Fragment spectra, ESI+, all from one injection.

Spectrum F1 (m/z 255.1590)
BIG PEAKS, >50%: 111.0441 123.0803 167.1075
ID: Tentative composition C14H23O4+. The spectrum may be mixed. RT = 7.0 min Collision energy 30.
Peak assignments: 123.0803 C8H11O+; 111.0441 C6H7O2+

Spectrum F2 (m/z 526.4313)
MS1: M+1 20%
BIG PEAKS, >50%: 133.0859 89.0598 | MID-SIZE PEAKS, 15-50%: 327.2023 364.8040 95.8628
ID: C27H60NO8+; most likely C27H56O8 as [M+NH4]+. No structure assigned. Likely class: Organooxygen compounds. RT = 7.0 min Collision energy 30.

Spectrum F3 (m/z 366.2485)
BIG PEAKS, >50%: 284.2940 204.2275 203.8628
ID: Tentative composition C17H36NO7+. Another ion of the same compound would help confirm this. The spectrum may be mixed. RT = 7.0 min Collision energy 30.

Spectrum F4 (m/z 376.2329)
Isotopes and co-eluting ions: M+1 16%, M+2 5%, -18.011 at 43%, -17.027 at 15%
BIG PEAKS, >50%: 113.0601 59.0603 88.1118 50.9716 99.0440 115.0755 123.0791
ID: Tentative composition C18H34NO7+. RT = 7.0 min Collision energy 30.
Peak assignments: 115.0755 C6H11O2+; 113.0601 C6H9O2+; 99.0440 C5H7O2+; 88.1118 C5H14N+

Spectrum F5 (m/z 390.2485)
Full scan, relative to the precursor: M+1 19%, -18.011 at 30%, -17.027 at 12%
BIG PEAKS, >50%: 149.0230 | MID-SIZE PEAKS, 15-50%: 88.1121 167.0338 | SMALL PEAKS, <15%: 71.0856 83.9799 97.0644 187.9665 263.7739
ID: Small ions: 97.0644 C6H9O+, 88.1121 C5H14N+, 71.0856 C5H11+. No confident formula. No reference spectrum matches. RT = 7.0 min Collision energy 30.

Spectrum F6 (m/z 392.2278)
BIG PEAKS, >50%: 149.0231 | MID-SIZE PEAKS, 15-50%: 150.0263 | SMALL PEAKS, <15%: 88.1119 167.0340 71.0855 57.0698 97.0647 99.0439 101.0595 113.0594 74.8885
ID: Tentative composition C18H34NO8+. This spectrum alone may not be enough to confirm it. The spectrum may be mixed. RT = 7.0 min Collision energy 30.
Peak assignments: 167.0340 C8H7O4+; 149.0231 C8H5O3+; 113.0594 C6H9O2+; 101.0595 C5H9O2+; 99.0439 C5H7O2+; 97.0647 C6H9O+; 71.0855 C5H11+; 57.0698 C4H9+

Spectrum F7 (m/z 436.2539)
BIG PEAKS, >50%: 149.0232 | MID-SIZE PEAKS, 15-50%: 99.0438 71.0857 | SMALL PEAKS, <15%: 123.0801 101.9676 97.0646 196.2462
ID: Tentative composition C20H38NO9+. This spectrum alone may not be enough to confirm it. The spectrum may be mixed. RT = 7.0 min Collision energy 30.
Peak assignments: 149.0232 C8H5O3+; 123.0801 C8H11O+; 99.0438 C5H7O2+; 97.0646 C6H9O+; 71.0857 C5H11+

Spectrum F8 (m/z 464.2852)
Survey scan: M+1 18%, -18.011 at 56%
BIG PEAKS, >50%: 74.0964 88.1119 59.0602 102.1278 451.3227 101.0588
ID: Tentative composition C22H42NO9+. Another ion of the same compound would help confirm this. RT = 7.0 min Collision energy 30.
Peak assignments: 102.1278 C6H16N+; 101.0588 C5H9O2+; 88.1119 C5H14N+; 74.0964 C4H12N+

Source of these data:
Sample origin: Caenorhabditis elegans
Mass spectrometer: Thermo Orbitrap ID-X Tribrid
Study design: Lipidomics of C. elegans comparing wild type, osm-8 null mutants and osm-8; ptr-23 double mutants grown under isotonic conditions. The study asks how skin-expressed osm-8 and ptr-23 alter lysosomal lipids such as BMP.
Method: positive mode lipidomics, C18
Time: day 1 adult
Medium: NGM plates with OP50, 51 mM NaCl
Material: whole worms (day 1 adults)
Genotype: osm-8(dr170) mutant
Data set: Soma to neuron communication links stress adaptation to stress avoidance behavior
